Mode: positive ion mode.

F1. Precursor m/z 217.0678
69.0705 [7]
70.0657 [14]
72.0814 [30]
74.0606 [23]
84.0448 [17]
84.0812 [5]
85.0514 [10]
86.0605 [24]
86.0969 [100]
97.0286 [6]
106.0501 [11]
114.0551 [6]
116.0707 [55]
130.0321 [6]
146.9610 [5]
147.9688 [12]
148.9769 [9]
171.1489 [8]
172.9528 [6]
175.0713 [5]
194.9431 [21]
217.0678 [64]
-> Fragments with one fitting formula: 114.0551 C5H8NO2+. No confident formula. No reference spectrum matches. RT = 3.6 min

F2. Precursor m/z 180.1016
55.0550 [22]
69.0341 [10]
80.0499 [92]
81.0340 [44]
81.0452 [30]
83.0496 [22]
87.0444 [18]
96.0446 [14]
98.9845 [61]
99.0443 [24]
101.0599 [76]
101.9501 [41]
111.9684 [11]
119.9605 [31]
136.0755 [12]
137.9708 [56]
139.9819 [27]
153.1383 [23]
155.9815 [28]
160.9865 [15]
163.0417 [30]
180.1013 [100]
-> Fragments with one fitting formula: 101.0599 C5H9O2+, 99.0443 C5H7O2+, 96.0446 C5H6NO+, 87.0444 C4H7O2+, 83.0496 C5H7O+, 81.0340 C5H5O+, 80.0499 C5H6N+, 69.0341 C4H5O+. No confident formula. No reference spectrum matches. RT = 3.6 min

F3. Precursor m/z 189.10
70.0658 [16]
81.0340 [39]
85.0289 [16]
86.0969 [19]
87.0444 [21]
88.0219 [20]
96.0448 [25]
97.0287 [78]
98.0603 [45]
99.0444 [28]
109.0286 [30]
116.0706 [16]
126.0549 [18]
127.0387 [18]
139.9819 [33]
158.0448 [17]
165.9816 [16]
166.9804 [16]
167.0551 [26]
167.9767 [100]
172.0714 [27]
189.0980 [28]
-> Fragments with one fitting formula: 116.0706 C5H10NO2+, 98.0603 C5H8NO+, 96.0448 C5H6NO+, 86.0969 C5H12N+, 81.0340 C5H5O+, 70.0658 C4H8N+. Often a marker: 86.0969 (leucine or isoleucine immonium), 70.0658 (proline immonium); isomers are possible. No confident formula. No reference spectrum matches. RT = 3.7 min

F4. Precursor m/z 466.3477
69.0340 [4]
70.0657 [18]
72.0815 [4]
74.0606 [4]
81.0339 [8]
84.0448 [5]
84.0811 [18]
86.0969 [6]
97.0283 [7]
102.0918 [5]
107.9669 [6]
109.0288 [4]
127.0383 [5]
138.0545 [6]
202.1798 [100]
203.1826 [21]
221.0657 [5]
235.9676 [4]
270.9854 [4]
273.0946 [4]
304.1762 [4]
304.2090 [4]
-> Fragments with one fitting formula: 97.0283 C5H5O2+, 86.0969 C5H12N+, 84.0811 C5H10N+, 81.0339 C5H5O+, 70.0657 C4H8N+. Often a marker: 84.0811 (lysine or pipecolate immonium), 70.0657 (proline immonium); isomers are possible. No confident formula. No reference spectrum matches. RT = 3.7 min

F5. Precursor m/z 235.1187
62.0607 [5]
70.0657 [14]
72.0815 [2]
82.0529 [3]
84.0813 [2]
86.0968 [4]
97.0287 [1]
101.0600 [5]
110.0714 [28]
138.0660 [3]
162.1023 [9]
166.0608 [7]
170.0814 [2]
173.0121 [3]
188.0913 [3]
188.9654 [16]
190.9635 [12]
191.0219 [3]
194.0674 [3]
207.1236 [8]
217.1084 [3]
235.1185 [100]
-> Fragments with one fitting formula: 170.0814 C8H12NO3+, 110.0714 C5H8N3+, 101.0600 C5H9O2+, 86.0968 C5H12N+, 84.0813 C5H10N+, 70.0657 C4H8N+, 62.0607 C2H8NO+. Often a marker: 110.0714 (histidine immonium), 70.0657 (proline immonium); isomers are possible. No confident formula. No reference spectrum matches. RT = 3.7 min

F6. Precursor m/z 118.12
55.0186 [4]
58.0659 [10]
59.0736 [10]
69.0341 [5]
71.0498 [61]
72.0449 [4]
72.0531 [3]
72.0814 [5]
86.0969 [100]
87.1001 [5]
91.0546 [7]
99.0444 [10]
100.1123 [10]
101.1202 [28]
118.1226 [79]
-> Fragments with one fitting formula: 72.0814 C4H10N+. No confident formula. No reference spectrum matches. RT = 3.7 min

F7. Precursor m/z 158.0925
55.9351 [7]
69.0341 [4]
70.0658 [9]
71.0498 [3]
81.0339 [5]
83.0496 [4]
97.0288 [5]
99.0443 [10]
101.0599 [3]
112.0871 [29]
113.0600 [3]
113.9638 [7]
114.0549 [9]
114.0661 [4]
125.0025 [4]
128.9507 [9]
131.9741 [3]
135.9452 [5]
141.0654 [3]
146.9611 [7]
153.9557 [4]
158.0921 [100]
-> Fragments with one fitting formula: 114.0661 C4H8N3O+, 114.0549 C5H8NO2+, 113.0600 C6H9O2+, 112.0871 C5H10N3+, 101.0599 C5H9O2+, 99.0443 C5H7O2+, 97.0288 C5H5O2+, 83.0496 C5H7O+, 81.0339 C5H5O+, 71.0498 C4H7O+, 70.0658 C4H8N+, 69.0341 C4H5O+. Often a marker: 70.0658 (proline immonium); isomers are possible. No confident formula. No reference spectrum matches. RT = 3.7 min

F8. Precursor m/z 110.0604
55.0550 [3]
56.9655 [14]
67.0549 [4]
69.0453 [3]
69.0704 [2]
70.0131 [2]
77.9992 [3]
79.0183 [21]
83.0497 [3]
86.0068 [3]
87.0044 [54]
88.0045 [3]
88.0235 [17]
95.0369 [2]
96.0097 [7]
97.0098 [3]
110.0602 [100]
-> Fragments with one fitting formula: 83.0497 C5H7O+, 79.0183 C5H3O+, 67.0549 C5H7+. No confident formula. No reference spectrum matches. RT = 3.7 min

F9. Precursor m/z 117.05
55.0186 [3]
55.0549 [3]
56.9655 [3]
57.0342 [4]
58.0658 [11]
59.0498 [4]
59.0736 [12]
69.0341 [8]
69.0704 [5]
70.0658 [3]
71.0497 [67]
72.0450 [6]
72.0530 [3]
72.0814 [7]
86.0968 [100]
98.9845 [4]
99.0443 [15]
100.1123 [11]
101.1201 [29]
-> Fragments with one fitting formula: 58.0658 C3H8N+. No confident formula. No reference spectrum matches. RT = 3.7 min

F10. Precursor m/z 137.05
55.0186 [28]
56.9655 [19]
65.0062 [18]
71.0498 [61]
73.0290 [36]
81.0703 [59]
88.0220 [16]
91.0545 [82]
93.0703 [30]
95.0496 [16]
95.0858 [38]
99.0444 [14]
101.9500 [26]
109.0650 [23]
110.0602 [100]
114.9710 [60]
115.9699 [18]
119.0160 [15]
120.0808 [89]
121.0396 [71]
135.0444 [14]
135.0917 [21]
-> Fragments with one fitting formula: 71.0498 C4H7O+. No confident formula. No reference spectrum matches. RT = 3.7 min

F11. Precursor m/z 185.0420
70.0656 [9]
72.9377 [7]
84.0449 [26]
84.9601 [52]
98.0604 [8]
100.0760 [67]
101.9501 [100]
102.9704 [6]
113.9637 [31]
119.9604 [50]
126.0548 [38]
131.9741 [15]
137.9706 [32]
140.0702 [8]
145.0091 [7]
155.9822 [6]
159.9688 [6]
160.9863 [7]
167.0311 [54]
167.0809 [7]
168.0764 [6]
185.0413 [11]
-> No confident formula. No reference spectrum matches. RT = 3.7 min

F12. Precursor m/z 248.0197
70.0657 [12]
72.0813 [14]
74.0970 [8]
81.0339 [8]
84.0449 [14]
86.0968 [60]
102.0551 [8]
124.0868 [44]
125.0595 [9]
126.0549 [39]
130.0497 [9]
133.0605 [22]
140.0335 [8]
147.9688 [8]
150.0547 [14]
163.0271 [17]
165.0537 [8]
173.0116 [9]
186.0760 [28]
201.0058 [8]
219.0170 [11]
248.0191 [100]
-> No confident formula. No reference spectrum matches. RT = 3.7 min

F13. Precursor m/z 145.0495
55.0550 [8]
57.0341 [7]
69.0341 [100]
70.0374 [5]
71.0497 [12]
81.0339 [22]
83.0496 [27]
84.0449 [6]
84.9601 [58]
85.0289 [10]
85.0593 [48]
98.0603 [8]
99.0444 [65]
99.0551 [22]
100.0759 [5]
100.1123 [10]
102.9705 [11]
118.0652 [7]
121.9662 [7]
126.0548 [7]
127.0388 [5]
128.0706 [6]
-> Fragments with one fitting formula: 99.0551 C4H7N2O+, 99.0444 C5H7O2+, 85.0289 C4H5O2+, 84.0449 C4H6NO+, 83.0496 C5H7O+, 81.0339 C5H5O+, 71.0497 C4H7O+, 69.0341 C4H5O+, 57.0341 C3H5O+. No confident formula. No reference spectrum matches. RT = 3.7 min

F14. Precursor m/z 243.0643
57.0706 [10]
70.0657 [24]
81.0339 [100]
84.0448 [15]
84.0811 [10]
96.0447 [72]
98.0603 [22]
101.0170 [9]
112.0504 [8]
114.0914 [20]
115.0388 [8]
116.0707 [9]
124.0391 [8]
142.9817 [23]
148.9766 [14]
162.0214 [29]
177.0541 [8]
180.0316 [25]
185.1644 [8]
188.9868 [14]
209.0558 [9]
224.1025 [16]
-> Fragments with one fitting formula: 116.0707 C5H10NO2+, 115.0388 C5H7O3+, 114.0914 C6H12NO+, 112.0504 C4H6N3O+, 98.0603 C5H8NO+, 96.0447 C5H6NO+, 84.0811 C5H10N+, 84.0448 C4H6NO+, 81.0339 C5H5O+, 70.0657 C4H8N+, 57.0706 C4H9+. Often a marker: 84.0448 (glutamate or glutamine fragment), 70.0657 (proline immonium); isomers are possible. No confident formula. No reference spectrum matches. RT = 3.7 min

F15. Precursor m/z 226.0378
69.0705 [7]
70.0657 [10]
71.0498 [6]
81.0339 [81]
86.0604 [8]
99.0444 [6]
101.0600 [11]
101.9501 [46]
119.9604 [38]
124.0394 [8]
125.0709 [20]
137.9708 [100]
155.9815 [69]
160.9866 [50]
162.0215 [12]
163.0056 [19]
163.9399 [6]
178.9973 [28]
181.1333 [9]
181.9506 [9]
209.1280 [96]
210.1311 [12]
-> Fragments with one fitting formula: 125.0709 C6H9N2O+, 124.0394 C6H6NO2+, 101.0600 C5H9O2+, 99.0444 C5H7O2+, 86.0604 C4H8NO+, 81.0339 C5H5O+, 71.0498 C4H7O+, 70.0657 C4H8N+, 69.0705 C5H9+. No confident formula. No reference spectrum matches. RT = 3.7 min

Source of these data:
Organism or sample type: Nostoc punctiforme
MS platform: Q Exactive
Preparation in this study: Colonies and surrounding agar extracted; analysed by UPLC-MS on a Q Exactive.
Run details: extract: colony and surrounding agar; genotype: pks2 knockout; strain: ATCC 29133 (PCC 73102); medium: BG11 agar (with nitrogen)
Title: Nostoc punctiforme ATCC 29133
Accession: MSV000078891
